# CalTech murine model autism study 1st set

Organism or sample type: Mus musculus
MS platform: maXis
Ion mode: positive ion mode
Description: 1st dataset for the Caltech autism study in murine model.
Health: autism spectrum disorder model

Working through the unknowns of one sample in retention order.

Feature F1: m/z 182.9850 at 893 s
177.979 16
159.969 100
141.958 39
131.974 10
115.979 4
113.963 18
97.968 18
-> Likely inorganic or metal-containing ion. Confidence 0.80.

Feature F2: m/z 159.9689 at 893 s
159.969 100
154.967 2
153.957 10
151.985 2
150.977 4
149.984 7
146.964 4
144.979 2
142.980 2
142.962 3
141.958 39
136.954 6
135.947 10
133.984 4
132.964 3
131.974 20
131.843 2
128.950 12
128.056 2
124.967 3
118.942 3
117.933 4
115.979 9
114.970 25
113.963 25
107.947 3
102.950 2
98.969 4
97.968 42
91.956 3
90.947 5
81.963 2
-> Likely inorganic or metal-containing ion. Confidence 0.80.

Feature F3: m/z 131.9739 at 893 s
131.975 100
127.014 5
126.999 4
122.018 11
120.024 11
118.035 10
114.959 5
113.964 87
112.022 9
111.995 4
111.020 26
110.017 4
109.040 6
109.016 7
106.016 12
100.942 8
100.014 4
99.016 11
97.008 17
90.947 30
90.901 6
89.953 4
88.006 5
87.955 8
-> Likely inorganic or metal-containing ion. Confidence 0.80.

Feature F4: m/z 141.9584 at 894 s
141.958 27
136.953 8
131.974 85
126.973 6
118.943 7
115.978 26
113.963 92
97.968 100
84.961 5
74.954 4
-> Likely inorganic or metal-containing ion. Confidence 0.80.

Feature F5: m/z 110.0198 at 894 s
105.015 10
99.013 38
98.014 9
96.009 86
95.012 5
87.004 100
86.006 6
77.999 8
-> Reads as magnesium adduct ion (MgC2H7O2Na+). This scan alone may not settle the call. Confidence 0.79.

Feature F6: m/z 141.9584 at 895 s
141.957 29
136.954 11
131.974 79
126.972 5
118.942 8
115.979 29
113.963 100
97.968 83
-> Likely inorganic or metal-containing ion. Confidence 0.80.

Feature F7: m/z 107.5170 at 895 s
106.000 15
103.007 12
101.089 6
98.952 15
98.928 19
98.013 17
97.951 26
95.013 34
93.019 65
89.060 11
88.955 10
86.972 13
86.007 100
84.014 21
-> No confident match or formula.

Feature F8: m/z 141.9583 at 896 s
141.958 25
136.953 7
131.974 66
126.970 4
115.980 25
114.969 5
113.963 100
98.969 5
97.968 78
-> Likely inorganic or metal-containing ion. Confidence 0.80.
